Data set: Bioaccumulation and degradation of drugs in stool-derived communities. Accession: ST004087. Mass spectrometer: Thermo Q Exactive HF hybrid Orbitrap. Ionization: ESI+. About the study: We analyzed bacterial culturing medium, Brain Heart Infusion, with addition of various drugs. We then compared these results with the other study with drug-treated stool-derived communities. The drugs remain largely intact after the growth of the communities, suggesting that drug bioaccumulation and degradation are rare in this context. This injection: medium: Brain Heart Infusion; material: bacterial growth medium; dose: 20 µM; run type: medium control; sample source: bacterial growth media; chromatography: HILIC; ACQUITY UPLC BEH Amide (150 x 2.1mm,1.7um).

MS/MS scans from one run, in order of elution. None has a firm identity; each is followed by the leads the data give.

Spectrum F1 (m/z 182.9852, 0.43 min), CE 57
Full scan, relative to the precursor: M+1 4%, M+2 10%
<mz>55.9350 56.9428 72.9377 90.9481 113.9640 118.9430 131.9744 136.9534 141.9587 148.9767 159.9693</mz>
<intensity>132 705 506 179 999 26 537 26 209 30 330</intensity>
Likely inorganic or metal-containing ion.

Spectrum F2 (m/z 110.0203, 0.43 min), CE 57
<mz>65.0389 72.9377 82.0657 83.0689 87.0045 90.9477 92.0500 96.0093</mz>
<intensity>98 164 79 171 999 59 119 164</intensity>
Probably not a sample metabolite as such: magnesium adduct ion, MgC2H4N3O+. A better scan would help confirm this.

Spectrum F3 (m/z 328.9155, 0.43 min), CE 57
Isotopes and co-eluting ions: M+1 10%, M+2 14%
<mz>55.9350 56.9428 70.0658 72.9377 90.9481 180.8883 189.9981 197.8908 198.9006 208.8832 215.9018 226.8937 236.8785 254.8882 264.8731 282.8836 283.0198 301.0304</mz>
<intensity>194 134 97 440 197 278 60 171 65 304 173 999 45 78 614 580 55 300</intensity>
Likely inorganic or metal-containing ion.

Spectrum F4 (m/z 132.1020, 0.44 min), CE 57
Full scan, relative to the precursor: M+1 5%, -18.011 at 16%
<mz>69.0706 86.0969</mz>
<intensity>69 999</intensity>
<annotation>"C5H9+ loss of CH5NO2" "C5H12N+ loss of CH2O2"</annotation>
Likely formula C6H13NO2 ([M+H]+, ion C6H14NO2+). Likely class: Carboxylic acids and derivatives.
Structure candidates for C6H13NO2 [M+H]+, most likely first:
- 0.34 Leucine, CC(C)CC(N)C(=O)O
- 0.10 Isoleucine, CCC(C)C(N)C(=O)O
- 0.03 Norleucine, CCCCC(N)C(=O)O
- 0.53 none of these

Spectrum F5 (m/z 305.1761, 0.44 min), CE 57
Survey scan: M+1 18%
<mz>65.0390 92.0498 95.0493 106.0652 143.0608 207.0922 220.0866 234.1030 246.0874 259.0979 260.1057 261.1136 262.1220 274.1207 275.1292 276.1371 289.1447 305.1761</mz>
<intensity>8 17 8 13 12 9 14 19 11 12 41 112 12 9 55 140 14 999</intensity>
<annotation>"C5H5+" "C6H6N+" "" "C7H8N+" "C9H7N2+" "C14H11N2+ loss of C5H10N2" "C14H10N3+ loss of C5H11N" "C15H12N3+ loss of C4H9N" "" "" "" "C16H13N4+ loss of C3H8" "" "" "C17H15N4+ loss of C2H6" "C17H16N4+•" "C18H17N4+ loss of CH4" "C19H21N4+ precursor"</annotation>
Likely formula C19H20N4 ([M+H]+, ion C19H21N4+). Likely class: Benzimidazoles.
Structure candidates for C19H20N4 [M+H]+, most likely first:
- 0.49 CCCc1nc2c(C)cc(-c3nc4ccccc4n3C)cc2[nH]1
- 0.03 5-(1H-benzimidazol-2-yl)-1,4-dimethyl-2-propylbenzimidazole, CCCc1nc2c(C)c(-c3nc4ccccc4[nH]3)ccc2n1C
- 0.48 none of these

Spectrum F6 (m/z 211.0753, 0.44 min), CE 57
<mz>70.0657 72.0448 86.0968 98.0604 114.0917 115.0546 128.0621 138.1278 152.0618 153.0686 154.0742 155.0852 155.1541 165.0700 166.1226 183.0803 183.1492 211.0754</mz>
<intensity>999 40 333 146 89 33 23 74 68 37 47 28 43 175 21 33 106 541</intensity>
Low-mass fragments fit 114.0917 C6H12NO+, 86.0968 C5H12N+, 70.0657 C4H8N+. Possible markers: 86.0968 (leucine or isoleucine immonium), 70.0657 (proline immonium). The spectrum may be mixed.

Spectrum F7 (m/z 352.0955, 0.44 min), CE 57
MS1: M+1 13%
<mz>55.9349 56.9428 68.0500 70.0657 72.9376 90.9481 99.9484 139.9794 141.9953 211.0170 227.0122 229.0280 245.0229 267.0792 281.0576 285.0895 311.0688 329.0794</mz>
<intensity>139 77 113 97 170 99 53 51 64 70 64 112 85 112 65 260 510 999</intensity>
Probably not a sample metabolite as such: iron adduct ion, FeC14H22N3O4+.

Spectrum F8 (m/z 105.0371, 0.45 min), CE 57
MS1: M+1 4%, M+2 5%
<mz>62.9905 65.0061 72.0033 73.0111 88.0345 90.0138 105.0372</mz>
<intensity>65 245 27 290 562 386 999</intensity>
<annotation>"CH3OS+ loss of C3H6" "CH5OS+ loss of C3H4" "" "C3H5S+ loss of CH4O" "" "" "C4H9OS+ precursor"</annotation>
Likely formula C4H8OS ([M+H]+, ion C4H9OS+).

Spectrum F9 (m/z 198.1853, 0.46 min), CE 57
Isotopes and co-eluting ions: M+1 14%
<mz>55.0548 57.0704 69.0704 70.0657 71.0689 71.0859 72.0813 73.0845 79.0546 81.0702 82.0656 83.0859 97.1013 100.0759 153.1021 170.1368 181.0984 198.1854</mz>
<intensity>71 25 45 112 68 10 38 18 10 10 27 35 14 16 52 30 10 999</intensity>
<annotation>"C4H7+" "C4H9+" "C5H9+" "C4H8N+" "" "C5H11+" "C4H10N+" "" "C6H7+" "C6H9+" "C5H8N+" "C6H11+" "C7H13+" "C5H10NO+ loss of C7H14" "" "" "" "C12H24NO+ precursor"</annotation>
Tentatively Azacyclotridecan-2-one, O=C1CCCCCCCCCCCN1 (C12H23NO, [M+H]+).
Structure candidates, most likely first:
- 0.60 Azacyclotridecan-2-one, O=C1CCCCCCCCCCCN1 as [M+H]+
- 0.03 5-aminododecanoic acid, CCCCCCCC(N)CCCC(=O)O as [M+H-H2O]+
- 0.37 none of these

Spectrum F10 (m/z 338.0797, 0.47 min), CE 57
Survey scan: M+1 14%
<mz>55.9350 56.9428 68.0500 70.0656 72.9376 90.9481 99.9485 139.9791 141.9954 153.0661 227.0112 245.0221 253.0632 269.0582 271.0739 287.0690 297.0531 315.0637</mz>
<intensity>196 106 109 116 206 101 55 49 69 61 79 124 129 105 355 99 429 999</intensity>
Probably not a sample metabolite as such: iron adduct ion, FeC13H20N3O4+.

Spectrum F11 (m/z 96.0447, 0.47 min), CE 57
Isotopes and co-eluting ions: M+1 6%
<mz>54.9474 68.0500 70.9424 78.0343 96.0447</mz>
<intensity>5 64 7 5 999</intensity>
<annotation>"" "C4H6N+ loss of CO" "" "C5H4N+ loss of H2O" "C5H6NO+ precursor"</annotation>
Tentatively 3-hydroxypyridine, Oc1cccnc1 (C5H5NO, [M+H]+).
Structure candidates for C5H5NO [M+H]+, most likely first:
- 0.52 3-hydroxypyridine, Oc1cccnc1
- 0.10 4-Pyridinol, O=c1cc[nH]cc1
- 0.38 none of these

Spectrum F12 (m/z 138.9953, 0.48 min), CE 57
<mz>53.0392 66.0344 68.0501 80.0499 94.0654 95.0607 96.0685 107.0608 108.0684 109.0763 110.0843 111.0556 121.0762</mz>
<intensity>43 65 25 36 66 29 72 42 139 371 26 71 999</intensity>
Unassigned. The spectrum may be mixed.

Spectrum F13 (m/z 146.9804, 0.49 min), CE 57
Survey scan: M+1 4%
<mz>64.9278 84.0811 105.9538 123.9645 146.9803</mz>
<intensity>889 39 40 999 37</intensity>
Likely inorganic or metal-containing ion.

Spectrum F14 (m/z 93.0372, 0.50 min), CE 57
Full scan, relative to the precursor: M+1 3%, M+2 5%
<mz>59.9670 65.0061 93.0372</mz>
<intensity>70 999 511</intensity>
<annotation>"" "CH5OS+ loss of C2H4" "C3H9OS+ precursor"</annotation>
Tentatively 1-methylsulfinylethane, CCS(C)=O (C3H8OS, [M+H]+).
Structure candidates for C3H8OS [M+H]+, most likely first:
- 0.51 1-methylsulfinylethane, CCS(C)=O
- 0.49 none of these

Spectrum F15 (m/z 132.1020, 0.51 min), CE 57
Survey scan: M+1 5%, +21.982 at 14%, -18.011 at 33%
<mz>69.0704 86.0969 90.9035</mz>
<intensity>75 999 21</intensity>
<annotation>"C5H9+ loss of CH5NO2" "C5H12N+ loss of CH2O2" ""</annotation>
Likely formula C6H13NO2 ([M+H]+, ion C6H14NO2+). Likely class: Carboxylic acids and derivatives.
Structure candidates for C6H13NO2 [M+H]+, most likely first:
- 0.29 Norleucine, CCCCC(N)C(=O)O
- 0.09 Leucine, CC(C)CC(N)C(=O)O
- 0.62 none of these

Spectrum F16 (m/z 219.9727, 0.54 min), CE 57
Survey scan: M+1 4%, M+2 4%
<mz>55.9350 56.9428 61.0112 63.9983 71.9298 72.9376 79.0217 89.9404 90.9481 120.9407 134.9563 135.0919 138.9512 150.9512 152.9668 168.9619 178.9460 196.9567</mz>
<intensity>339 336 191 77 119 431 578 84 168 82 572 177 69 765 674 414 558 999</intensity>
Likely inorganic or metal-containing ion.

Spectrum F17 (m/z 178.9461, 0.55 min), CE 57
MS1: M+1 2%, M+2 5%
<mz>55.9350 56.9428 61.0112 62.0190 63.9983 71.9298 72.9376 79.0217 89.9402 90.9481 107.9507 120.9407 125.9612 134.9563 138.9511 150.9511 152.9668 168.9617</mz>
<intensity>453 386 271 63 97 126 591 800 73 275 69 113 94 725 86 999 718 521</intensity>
Likely inorganic or metal-containing ion.

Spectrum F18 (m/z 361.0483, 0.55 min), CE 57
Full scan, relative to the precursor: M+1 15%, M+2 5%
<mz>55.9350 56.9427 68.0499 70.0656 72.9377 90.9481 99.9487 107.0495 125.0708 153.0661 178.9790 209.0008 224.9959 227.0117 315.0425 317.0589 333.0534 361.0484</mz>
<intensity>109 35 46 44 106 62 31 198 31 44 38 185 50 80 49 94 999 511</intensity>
Probably not a sample metabolite as such: iron adduct ion, FeC15H17N2O5+.

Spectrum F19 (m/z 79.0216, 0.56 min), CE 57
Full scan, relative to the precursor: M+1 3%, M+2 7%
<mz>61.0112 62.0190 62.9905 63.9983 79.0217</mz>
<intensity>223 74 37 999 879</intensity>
<annotation>"C2H5S+ loss of H2O" "" "" "" "C2H7OS+ precursor"</annotation>
[M+H]+ of C2H6OS: Dimethyl sulfoxide, C[S+](C)[O-].
Structure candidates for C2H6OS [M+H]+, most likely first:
- 0.90 Dimethyl sulfoxide, C[S+](C)[O-]
- 0.10 none of these

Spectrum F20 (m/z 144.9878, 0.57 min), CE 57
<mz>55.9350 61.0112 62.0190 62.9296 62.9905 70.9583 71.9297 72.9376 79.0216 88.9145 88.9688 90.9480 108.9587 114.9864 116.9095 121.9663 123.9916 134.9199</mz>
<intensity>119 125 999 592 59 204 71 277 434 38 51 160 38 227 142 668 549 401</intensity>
Likely inorganic or metal-containing ion.

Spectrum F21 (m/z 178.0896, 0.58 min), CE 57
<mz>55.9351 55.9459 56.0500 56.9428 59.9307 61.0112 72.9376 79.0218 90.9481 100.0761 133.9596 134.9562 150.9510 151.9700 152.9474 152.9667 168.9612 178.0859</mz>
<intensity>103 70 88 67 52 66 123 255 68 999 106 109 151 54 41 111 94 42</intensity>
<annotation>"" "" "C3H6N+" "" "" "C2H5S+" "" "C2H7OS+ loss of C5H9NO" "" "C5H10NO+ loss of C2H6OS" "" "" "" "" "" "" "" ""</annotation>
Likely formula C7H15NO2S ([M+H]+, ion C7H16NO2S+). A better scan would help confirm this.

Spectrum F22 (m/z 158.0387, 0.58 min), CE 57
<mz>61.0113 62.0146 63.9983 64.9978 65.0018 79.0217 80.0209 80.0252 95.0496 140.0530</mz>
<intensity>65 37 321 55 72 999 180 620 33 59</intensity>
Composition C4H13O2S2+; not identified further. The selected precursor is its M+1 isotope peak.

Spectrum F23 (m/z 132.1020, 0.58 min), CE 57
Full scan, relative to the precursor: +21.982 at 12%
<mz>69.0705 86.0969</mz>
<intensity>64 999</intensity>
<annotation>"C5H9+ loss of CH5NO2" "C5H12N+ loss of CH2O2"</annotation>
Tentatively Isoleucine, CCC(C)C(N)C(=O)O or a related isomer (C6H13NO2, [M+H]+). Likely class: Carboxylic acids and derivatives.
Structure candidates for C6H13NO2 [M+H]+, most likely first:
- 0.53 Isoleucine, CCC(C)C(N)C(=O)O
- 0.09 Leucine, CC(C)CC(N)C(=O)O
- 0.03 Norleucine, CCCCC(N)C(=O)O
- 0.35 none of these

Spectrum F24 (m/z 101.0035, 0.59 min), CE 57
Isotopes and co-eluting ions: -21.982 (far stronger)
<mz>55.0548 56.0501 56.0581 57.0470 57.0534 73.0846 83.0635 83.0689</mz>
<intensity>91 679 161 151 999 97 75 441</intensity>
Ion formula probably C2H6NaOS+. Another ion of the same compound would help confirm this.

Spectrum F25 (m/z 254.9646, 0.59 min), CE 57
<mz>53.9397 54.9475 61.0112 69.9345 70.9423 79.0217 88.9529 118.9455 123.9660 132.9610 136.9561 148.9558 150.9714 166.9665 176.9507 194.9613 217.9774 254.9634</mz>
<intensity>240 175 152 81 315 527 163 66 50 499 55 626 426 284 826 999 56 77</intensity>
Likely inorganic or metal-containing ion.
